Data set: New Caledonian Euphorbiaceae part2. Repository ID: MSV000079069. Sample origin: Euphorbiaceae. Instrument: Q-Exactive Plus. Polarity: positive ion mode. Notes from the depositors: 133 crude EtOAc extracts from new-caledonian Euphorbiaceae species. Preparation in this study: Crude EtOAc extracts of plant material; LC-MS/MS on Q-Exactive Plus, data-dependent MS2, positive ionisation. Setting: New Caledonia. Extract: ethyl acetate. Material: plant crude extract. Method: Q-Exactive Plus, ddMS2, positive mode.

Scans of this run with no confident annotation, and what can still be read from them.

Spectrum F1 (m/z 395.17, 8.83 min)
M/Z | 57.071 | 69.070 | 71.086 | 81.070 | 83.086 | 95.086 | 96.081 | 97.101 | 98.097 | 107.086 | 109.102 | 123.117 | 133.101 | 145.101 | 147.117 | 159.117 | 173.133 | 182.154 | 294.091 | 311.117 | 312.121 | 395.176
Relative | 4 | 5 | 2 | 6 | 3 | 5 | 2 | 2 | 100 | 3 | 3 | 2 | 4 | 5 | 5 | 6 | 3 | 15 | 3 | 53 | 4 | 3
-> Small ions: 159.117 C12H15+, 145.101 C11H13+, 98.097 C6H12N+, 95.086 C7H11+, 81.070 C6H9+.

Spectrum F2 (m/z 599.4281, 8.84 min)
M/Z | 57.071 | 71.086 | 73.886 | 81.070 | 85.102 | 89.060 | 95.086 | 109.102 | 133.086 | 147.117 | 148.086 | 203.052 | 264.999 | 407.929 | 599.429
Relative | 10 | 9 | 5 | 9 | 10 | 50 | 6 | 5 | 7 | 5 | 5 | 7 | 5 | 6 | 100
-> Small ions: 147.117 C11H15+, 133.086 C6H13O3+, 109.102 C8H13+, 95.086 C7H11+, 89.060 C4H9O2+, 85.102 C6H13+, 81.070 C6H9+. Often a marker: 89.060 (polyethylene glycol unit); isomers are possible.

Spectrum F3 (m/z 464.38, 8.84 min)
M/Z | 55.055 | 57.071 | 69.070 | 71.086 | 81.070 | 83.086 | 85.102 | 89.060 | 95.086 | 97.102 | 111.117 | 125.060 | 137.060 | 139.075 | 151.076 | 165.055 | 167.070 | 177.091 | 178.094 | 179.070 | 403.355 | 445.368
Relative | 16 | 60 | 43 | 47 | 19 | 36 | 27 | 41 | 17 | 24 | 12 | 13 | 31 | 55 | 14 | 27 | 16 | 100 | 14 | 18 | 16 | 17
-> Small ions: 151.076 C9H11O2+, 125.060 C7H9O2+, 111.117 C8H15+, 97.102 C7H13+, 95.086 C7H11+, 89.060 C4H9O2+, 85.102 C6H13+, 83.086 C6H11+, 81.070 C6H9+, 71.086 C5H11+. Often a marker: 89.060 (polyethylene glycol unit); isomers are possible.

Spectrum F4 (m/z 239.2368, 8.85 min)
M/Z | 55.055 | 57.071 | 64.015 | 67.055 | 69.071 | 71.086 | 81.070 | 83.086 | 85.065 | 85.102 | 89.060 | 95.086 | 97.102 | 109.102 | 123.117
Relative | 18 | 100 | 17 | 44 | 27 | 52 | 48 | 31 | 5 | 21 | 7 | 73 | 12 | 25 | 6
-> Small ions: 123.117 C9H15+, 109.102 C8H13+, 97.102 C7H13+, 95.086 C7H11+, 85.102 C6H13+, 83.086 C6H11+, 81.070 C6H9+.

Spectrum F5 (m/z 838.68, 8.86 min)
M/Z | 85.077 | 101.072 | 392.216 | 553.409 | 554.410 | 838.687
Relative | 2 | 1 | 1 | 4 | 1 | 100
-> Small ions: 101.072 C4H9N2O+, 85.077 C4H9N2+.

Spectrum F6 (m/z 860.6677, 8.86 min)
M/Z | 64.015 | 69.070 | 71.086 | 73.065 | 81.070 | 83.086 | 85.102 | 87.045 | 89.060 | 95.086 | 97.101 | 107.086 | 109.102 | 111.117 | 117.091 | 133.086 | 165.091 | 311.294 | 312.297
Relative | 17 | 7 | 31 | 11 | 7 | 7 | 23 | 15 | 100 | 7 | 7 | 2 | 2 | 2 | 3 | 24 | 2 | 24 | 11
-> Small ions: 133.086 C6H13O3+, 97.101 C7H13+, 95.086 C7H11+, 89.060 C4H9O2+, 87.045 C4H7O2+, 85.102 C6H13+, 83.086 C6H11+, 81.070 C6H9+, 73.065 C4H9O+, 69.070 C5H9+. Often a marker: 133.086 (polyethylene glycol unit), 89.060 (polyethylene glycol unit); isomers are possible.

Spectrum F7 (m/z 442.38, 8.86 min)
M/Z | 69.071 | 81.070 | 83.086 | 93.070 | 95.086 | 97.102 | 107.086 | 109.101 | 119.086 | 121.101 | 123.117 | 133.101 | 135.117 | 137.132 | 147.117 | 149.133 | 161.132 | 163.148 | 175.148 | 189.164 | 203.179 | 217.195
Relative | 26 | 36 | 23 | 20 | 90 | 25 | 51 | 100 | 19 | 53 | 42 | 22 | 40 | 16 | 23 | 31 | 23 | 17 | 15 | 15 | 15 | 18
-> Small ions: 161.132 C12H17+, 149.133 C11H17+, 147.117 C11H15+, 137.132 C10H17+, 135.117 C10H15+, 133.101 C10H13+, 123.117 C9H15+, 121.101 C9H13+, 119.086 C9H11+, 109.101 C8H13+, 107.086 C8H11+, 97.102 C7H13+, 95.086 C7H11+, 93.070 C7H9+, 83.086 C6H11+, 81.070 C6H9+.

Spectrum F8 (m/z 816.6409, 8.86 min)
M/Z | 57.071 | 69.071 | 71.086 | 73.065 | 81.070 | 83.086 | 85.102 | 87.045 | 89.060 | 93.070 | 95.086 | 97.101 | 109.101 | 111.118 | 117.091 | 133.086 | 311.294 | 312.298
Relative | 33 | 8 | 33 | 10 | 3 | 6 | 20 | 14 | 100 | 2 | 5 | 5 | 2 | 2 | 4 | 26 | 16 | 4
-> Small ions: 133.086 C6H13O3+, 89.060 C4H9O2+, 87.045 C4H7O2+, 85.102 C6H13+, 83.086 C6H11+, 71.086 C5H11+. Often a marker: 133.086 (polyethylene glycol unit), 89.060 (polyethylene glycol unit); isomers are possible.
